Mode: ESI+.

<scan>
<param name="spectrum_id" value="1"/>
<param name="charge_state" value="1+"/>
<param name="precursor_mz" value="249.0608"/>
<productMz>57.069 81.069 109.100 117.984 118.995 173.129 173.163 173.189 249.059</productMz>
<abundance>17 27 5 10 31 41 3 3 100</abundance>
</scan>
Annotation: Small ions: 57.069 C4H9+. Retention 1205 s.

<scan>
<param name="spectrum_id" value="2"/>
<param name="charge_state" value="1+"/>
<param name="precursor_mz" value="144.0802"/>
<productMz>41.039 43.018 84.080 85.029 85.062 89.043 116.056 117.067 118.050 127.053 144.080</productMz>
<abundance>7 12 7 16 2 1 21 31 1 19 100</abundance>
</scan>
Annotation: Composition C10H10N+; not identified further. This scan alone may not settle the call. Retention 1228 s.

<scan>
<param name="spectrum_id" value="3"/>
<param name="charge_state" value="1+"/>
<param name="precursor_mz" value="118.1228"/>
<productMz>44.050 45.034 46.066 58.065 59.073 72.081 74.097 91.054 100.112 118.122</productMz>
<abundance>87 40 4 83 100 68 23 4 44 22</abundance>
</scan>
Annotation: [M+H]+ of C6H15NO, probably N,N-Diethylethanolamine, CCN(CC)CCO. Likely class: Organonitrogen compounds. Retention 1191 s.
Ranked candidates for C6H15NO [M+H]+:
- N,N-Diethylethanolamine, CCN(CC)CCO 80%
- not listed 20%
Fragment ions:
- 118.122 = precursor
- 100.112 = C6H14N+
- 74.097 = C4H12N+
- 72.081 = C4H10N+
- 58.065 = C3H8N+
- 46.066 = C2H8N+
- 45.034 = C2H5O+
- 44.050 = C2H6N+

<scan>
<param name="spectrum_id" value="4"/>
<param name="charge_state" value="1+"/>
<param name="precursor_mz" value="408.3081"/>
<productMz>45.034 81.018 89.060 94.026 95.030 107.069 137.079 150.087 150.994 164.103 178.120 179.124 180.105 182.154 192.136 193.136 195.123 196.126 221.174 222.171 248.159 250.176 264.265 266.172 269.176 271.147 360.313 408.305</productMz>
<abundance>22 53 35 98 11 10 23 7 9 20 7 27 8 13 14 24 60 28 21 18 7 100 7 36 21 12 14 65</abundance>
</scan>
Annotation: Small ions: 89.060 C4H9O2+, 45.034 C2H5O+. Retention 1217 s.

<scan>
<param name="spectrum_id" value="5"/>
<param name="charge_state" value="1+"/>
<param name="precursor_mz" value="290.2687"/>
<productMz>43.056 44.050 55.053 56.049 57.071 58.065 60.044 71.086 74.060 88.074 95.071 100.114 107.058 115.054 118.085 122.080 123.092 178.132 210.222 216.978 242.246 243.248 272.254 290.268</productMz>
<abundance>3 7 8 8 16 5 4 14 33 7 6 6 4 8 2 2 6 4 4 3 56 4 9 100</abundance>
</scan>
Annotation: C16H36NO3+; most likely C16H35NO3 as [M+H]+. No structure assigned. Likely class: Organonitrogen compounds. Retention 1215 s.
Ranked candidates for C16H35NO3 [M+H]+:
- N,N-bis(2-hydroxyethyl)dodecan-1-amine oxide, CCCCCCCCCCCC[N+]([O-])(CCO)CCO 37%
- not listed 63%
Fragment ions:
- 290.268 = precursor
- 242.246 = C15H32NO+
- 210.222 = C14H28N+
- 118.085 = C5H12NO2+
- 74.060 = C3H8NO+
- 71.086 = C5H11+
- 60.044 = C2H6NO+
- 58.065 = C3H8N+
- 57.071 = C4H9+
- 56.049 = C3H6N+
- 55.053 = C4H7+
- 44.050 = C2H6N+

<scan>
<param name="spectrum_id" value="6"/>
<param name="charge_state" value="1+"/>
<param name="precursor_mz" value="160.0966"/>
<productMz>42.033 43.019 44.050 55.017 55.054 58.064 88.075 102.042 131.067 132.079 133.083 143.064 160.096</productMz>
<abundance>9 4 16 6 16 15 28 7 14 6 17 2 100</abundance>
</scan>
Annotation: [M+H]+ of C7H13NO3; a weak lead is Betonicine, C[N+]1(C)CC(O)CC1C(=O)[O-] or something close to it. Retention 1229 s.
Ranked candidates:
- Betonicine, C[N+]1(C)CC(O)CC1C(=O)[O-] as [M+H]+ 42%
- 4-hydroxy-1,1-dimethyl-3-pyrrolidin-1-iumcarboxylic acid, C[N+]1(C)CC(O)C(C(=O)O)C1 as [M]+ 3%
- not listed 55%
Fragment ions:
- 160.096 = precursor
- 88.075 = C4H10NO+
- 58.064 = C3H8N+
- 55.054 = C4H7+
- 44.050 = C2H6N+
- 42.033 = C2H4N+

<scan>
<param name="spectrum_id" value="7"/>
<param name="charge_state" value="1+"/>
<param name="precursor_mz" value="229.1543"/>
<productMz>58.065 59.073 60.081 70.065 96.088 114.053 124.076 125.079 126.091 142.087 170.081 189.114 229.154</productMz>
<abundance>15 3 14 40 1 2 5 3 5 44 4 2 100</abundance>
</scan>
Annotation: Tentatively Tmap, CC(C(=O)N1CCCC1C(=O)[O-])[N+](C)(C)C (C11H21N2O3, [M]+). Retention 1236 s.
Ranked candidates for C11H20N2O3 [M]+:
- Tmap, CC(C(=O)N1CCCC1C(=O)[O-])[N+](C)(C)C 70%
- not listed 30%
Fragment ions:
- 229.154 = precursor
- 170.081 = C8H12NO3+
- 142.087 = C7H12NO2+
- 126.091 = C7H12NO+
- 124.076 = C7H10NO+
- 70.065 = C4H8N+
- 60.081 = C3H10N+
- 58.065 = C3H8N+

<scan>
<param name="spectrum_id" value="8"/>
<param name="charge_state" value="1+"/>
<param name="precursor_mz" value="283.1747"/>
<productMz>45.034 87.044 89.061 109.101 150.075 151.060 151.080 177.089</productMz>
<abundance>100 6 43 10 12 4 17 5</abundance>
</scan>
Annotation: Tentatively Hexaethylene glycol, OCCOCCOCCOCCOCCOCCO (C12H26O7, [M+H]+). Likely class: Organooxygen compounds. Retention 1197 s.
Ranked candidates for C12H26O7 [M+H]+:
- Hexaethylene glycol, OCCOCCOCCOCCOCCOCCO 66%
- not listed 34%
Fragment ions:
- 151.060 = C5H11O5+
- 109.101 = C8H13+
- 89.061 = C4H9O2+
- 87.044 = C4H7O2+
- 45.034 = C2H5O+

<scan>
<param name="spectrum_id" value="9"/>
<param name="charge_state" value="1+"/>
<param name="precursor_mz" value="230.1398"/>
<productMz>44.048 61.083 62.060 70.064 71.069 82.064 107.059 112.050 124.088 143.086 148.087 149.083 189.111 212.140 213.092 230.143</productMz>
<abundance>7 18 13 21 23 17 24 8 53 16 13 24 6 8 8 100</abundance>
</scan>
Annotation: Small ions: 82.064 C5H8N+, 70.064 C4H8N+, 62.060 C2H8NO+. Retention 1200 s.

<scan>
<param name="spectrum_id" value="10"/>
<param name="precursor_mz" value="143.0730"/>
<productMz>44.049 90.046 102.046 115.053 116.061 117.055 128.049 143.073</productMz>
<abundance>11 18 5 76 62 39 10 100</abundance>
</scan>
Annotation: Precursor loses HCN to 116.061. Small ions: 128.049 C9H6N+. Retention 1238 s.

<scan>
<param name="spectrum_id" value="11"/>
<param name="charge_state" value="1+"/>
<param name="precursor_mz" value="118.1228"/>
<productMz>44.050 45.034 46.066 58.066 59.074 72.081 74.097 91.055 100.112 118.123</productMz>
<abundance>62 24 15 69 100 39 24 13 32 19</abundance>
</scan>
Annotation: [M+H]+ of C6H15NO, probably N,N-Diethylethanolamine, CCN(CC)CCO. Retention 1225 s.
Ranked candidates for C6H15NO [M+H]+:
- N,N-Diethylethanolamine, CCN(CC)CCO 80%
- not listed 20%
Fragment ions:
- 118.123 = precursor
- 100.112 = C6H14N+
- 74.097 = C4H12N+
- 72.081 = C4H10N+
- 58.066 = C3H8N+
- 46.066 = C2H8N+
- 45.034 = C2H5O+
- 44.050 = C2H6N+

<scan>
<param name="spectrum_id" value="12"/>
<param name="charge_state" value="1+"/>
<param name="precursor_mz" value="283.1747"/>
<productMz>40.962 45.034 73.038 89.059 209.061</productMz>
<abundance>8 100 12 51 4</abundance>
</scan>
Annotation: Tentatively Hexaethylene glycol, OCCOCCOCCOCCOCCOCCO (C12H26O7, [M+H]+). Retention 1231 s.
Ranked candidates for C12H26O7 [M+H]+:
- Hexaethylene glycol, OCCOCCOCCOCCOCCOCCO 67%
- not listed 33%
Fragment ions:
- 89.059 = C4H9O2+
- 45.034 = C2H5O+

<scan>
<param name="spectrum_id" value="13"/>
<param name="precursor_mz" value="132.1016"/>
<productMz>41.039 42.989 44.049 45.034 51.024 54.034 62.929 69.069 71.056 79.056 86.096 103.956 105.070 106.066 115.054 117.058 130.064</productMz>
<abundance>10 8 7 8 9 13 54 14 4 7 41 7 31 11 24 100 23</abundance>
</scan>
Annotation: [M+H]+ of C6H13NO2; probably Leucine, CC(C)CC(N)C(=O)O or a near isomer. Some main peaks are unassigned, so the spectrum may be mixed. Retention 1233 s.

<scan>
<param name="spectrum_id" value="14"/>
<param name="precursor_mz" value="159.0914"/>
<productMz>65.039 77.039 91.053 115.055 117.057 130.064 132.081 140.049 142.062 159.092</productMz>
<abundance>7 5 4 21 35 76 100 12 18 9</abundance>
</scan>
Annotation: C10H11N2+; most likely C10H10N2 as [M+H]+. No structure assigned. Retention 1203 s.
Ranked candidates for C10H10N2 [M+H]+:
- 1,2,3,4-tetrahydropyrrolo[2,3-b]indole, c1ccc2c3c([nH]c2c1)NCC3 15%
- not listed 85%
Fragment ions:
- 159.092 = precursor
- 132.081 = C9H10N+
- 130.064 = C9H8N+
- 117.057 = C8H7N+•
- 115.055 = C9H7+
- 77.039 = C6H5+
- 65.039 = C5H5+

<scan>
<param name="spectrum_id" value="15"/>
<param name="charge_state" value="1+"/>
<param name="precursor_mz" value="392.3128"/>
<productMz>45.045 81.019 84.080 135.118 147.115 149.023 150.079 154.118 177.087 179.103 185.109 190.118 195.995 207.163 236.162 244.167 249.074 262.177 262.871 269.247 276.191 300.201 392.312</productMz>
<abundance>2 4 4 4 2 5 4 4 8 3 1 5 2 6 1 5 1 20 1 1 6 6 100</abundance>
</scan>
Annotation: Small ions: 135.118 C10H15+, 84.080 C5H10N+. Retention 1172 s.

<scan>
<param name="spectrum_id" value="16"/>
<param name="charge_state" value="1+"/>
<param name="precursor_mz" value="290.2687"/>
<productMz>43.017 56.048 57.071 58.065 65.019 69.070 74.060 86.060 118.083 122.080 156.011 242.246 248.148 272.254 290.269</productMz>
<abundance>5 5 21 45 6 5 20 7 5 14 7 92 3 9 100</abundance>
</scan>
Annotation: [M+H]+ of C16H35NO3; a weak lead is N,N-bis(2-hydroxyethyl)dodecan-1-amine oxide, CCCCCCCCCCCC[N+]([O-])(CCO)CCO or something close to it. Retention 1182 s.
Ranked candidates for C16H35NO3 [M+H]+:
- N,N-bis(2-hydroxyethyl)dodecan-1-amine oxide, CCCCCCCCCCCC[N+]([O-])(CCO)CCO 29%
- not listed 71%
Fragment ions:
- 290.269 = precursor
- 242.246 = C15H32NO+
- 86.060 = C4H8NO+
- 74.060 = C3H8NO+
- 69.070 = C5H9+
- 58.065 = C3H8N+
- 57.071 = C4H9+
- 56.048 = C3H6N+
- 43.017 = C2H3O+

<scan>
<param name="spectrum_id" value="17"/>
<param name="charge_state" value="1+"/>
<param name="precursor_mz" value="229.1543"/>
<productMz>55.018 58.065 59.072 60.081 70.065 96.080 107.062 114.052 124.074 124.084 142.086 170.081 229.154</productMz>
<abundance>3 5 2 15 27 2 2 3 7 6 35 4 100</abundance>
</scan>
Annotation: Tentatively Tmap, CC(C(=O)N1CCCC1C(=O)[O-])[N+](C)(C)C (C11H21N2O3, [M]+). Retention 1203 s.
Ranked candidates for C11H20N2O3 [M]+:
- Tmap, CC(C(=O)N1CCCC1C(=O)[O-])[N+](C)(C)C 70%
- not listed 30%
Fragment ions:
- 229.154 = precursor
- 170.081 = C8H12NO3+
- 142.086 = C7H12NO2+
- 96.080 = C6H10N+
- 70.065 = C4H8N+
- 60.081 = C3H10N+
- 58.065 = C3H8N+
- 55.018 = C3H3O+

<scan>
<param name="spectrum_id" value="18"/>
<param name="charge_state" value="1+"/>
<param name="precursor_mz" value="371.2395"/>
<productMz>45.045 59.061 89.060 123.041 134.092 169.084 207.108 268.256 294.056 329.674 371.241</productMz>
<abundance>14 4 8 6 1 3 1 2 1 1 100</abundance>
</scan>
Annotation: Small ions: 89.060 C4H9O2+, 59.061 C2H7N2+. Retention 1221 s.

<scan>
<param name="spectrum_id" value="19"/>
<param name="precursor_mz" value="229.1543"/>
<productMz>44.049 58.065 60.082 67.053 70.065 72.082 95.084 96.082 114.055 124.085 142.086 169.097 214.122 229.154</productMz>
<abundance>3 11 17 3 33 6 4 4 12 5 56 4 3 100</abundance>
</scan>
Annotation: Tentatively Tmap, CC(C(=O)N1CCCC1C(=O)[O-])[N+](C)(C)C (C11H21N2O3, [M]+). Likely class: Carboxylic acids and derivatives. Retention 1170 s.
Ranked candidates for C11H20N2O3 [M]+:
- Tmap, CC(C(=O)N1CCCC1C(=O)[O-])[N+](C)(C)C 68%
- not listed 32%
Fragment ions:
- 229.154 = precursor
- 169.097 = C8H13N2O2+
- 142.086 = C7H12NO2+
- 114.055 = C5H8NO2+
- 95.084 = C7H11+
- 70.065 = C4H8N+
- 60.082 = C3H10N+
- 58.065 = C3H8N+
- 44.049 = C2H6N+

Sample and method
Species: Homo sapiens
Mass spectrometer: 6545 Q-TOF LC/MS
Dose: 5 uL injection
Title: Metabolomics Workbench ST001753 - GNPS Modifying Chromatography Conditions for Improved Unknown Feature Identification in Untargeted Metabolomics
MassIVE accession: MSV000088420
